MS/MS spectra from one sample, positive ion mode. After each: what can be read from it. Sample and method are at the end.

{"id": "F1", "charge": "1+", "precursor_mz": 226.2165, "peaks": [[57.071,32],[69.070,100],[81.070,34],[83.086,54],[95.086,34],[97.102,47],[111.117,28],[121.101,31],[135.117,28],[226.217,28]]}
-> Fragments with one fitting formula: 97.102 C7H13+, 83.086 C6H11+, 69.070 C5H9+. Elutes at 340 s.

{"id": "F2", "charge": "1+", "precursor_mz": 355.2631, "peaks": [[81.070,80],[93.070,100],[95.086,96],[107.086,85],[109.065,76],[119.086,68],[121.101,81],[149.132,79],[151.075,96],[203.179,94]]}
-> Fragments with one fitting formula: 107.086 C8H11+, 95.086 C7H11+, 93.070 C7H9+. Elutes at 347 s.

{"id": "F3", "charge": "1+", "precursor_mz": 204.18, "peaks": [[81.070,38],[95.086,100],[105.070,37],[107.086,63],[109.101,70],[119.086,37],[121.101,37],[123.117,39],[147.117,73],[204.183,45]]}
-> Not annotated. Elutes at 370 s.

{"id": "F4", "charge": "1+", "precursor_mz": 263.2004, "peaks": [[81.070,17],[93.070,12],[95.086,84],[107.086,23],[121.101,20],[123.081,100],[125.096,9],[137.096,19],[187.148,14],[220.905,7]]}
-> Fragments with one fitting formula: 123.081 C8H11O+, 107.086 C8H11+, 95.086 C7H11+. Elutes at 346 s.

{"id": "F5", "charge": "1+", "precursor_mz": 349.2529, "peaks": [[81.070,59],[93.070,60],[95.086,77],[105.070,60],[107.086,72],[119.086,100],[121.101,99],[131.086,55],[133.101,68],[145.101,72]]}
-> Fragments with one fitting formula: 119.086 C9H11+, 107.086 C8H11+, 95.086 C7H11+. Elutes at 382 s.

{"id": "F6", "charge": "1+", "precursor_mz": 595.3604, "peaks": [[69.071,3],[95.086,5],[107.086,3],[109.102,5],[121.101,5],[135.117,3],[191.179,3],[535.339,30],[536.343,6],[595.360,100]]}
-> Fragments with one fitting formula: 109.102 C8H13+, 107.086 C8H11+, 95.086 C7H11+. Elutes at 371 s.

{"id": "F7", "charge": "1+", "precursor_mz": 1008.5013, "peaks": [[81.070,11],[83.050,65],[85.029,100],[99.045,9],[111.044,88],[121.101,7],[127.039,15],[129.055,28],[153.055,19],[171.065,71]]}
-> Fragments with one fitting formula: 111.044 C6H7O2+, 85.029 C4H5O2+, 83.050 C5H7O+. Elutes at 335 s.

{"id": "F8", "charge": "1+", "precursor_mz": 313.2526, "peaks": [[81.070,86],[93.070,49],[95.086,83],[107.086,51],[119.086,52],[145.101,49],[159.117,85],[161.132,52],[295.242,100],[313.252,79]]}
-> Fragments with one fitting formula: 159.117 C12H15+, 95.086 C7H11+, 81.070 C6H9+. Elutes at 377 s.

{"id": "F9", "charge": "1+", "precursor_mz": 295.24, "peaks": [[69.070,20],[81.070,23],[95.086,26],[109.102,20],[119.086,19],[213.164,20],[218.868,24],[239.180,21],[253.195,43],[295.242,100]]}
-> Fragments with one fitting formula: 95.086 C7H11+, 81.070 C6H9+, 69.070 C5H9+. Elutes at 378 s.

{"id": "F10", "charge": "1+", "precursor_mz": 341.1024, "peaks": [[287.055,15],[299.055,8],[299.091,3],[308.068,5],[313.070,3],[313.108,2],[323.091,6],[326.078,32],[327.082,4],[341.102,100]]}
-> Unknown. Elutes at 335 s.

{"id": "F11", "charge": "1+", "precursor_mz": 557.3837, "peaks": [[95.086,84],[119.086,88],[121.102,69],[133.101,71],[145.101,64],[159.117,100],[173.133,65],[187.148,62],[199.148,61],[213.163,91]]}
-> Fragments with one fitting formula: 159.117 C12H15+, 119.086 C9H11+, 95.086 C7H11+. Elutes at 355 s.

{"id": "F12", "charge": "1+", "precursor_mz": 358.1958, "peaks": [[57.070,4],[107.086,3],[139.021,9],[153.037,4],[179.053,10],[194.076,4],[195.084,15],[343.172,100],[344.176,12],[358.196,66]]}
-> No annotation. Elutes at 385 s.

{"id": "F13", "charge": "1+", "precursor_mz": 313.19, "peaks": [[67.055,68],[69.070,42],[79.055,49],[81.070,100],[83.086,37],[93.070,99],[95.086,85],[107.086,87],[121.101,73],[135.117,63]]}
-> Fragments with one fitting formula: 107.086 C8H11+, 93.070 C7H9+, 81.070 C6H9+. Elutes at 335 s.

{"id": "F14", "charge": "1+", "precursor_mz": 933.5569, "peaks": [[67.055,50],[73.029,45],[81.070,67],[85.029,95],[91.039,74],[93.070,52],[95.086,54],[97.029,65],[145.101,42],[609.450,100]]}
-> Fragments with one fitting formula: 91.039 C3H7O3+, 85.029 C4H5O2+, 81.070 C6H9+. Elutes at 376 s.

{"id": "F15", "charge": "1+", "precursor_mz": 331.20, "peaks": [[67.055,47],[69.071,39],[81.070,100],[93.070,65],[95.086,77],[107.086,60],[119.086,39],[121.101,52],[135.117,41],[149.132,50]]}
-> Fragments with one fitting formula: 95.086 C7H11+, 93.070 C7H9+, 81.070 C6H9+. Elutes at 336 s.

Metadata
Source: Euphorbiaceae
Instrument: Q-Exactive Plus
Preparation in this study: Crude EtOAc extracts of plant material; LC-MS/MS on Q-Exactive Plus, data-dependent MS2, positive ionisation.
Setting: New Caledonia
Extract: ethyl acetate
Material: plant crude extract
Method: Q-Exactive Plus, ddMS2, positive mode
Data set: New Caledonian Euphorbiaceae part2
Accession: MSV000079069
